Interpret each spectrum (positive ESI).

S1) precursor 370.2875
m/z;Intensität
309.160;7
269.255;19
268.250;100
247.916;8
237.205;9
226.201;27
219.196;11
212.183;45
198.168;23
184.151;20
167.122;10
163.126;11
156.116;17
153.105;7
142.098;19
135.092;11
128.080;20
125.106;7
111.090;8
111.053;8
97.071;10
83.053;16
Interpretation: By mass alone: 142.098 C6H12N3O+. Eluted at 1.5 min.

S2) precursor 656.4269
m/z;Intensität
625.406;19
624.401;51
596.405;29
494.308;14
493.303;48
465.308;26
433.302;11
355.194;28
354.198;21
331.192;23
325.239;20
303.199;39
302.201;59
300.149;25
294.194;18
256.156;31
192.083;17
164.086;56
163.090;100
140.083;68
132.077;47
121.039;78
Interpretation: Neutral losses: CH4O to 624.401, C2H4O2 to 596.405. Eluted at 2.5 min.

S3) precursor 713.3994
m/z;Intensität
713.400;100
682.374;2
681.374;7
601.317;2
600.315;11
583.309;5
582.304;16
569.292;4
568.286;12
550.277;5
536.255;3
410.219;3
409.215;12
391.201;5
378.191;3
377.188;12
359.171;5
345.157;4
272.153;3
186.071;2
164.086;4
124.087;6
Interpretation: By mass alone: 124.087 C6H10N3+. Eluted at 2.0 min.

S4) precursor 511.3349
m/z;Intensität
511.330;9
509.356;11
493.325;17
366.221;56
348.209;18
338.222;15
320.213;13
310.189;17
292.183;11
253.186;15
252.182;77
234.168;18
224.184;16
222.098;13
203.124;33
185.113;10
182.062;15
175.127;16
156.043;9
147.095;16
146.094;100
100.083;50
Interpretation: Neutral losses: H2O to 493.325. Eluted at 1.0 min.

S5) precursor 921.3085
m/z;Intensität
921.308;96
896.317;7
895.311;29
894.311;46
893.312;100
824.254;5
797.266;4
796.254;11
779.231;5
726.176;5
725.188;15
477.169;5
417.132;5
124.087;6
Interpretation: Neutral losses: CO to 893.312. By mass alone: 124.087 C6H10N3+. Eluted at 1.2 min.

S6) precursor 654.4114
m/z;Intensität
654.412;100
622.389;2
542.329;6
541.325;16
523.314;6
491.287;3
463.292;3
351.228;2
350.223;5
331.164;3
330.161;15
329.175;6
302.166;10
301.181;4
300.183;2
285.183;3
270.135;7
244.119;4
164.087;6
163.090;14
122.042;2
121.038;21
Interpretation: No confident match or formula. Eluted at 0.8 min.

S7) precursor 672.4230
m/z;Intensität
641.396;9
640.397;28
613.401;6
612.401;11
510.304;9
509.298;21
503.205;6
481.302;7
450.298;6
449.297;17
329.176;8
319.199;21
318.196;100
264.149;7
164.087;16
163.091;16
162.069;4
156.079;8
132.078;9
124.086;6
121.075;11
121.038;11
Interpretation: Neutral losses: CH4O to 640.397, C2H4O2 to 612.401. By mass alone: 124.086 C6H10N3+. Eluted at 1.0 min.

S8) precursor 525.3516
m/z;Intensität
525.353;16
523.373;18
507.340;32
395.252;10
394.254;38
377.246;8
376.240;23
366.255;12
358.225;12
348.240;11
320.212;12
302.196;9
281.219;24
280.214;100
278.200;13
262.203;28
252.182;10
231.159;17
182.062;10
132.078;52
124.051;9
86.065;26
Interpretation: Neutral losses: H2O to 507.340. By mass alone: 124.051 C5H6N3O+. Eluted at 1.2 min.

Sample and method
Organism or sample type: Moorena bouillonii
Acquired on: impact HD
Material: cyanobacterial biomass
Shrimp association: shrimp
Setting: Lakshadweep Islands
Latitude and longitude as deposited: 10.55 N, 72.62 E
Extract: dichloromethane-methanol (2:1)
Dataset: Moorena bouillonii extracts
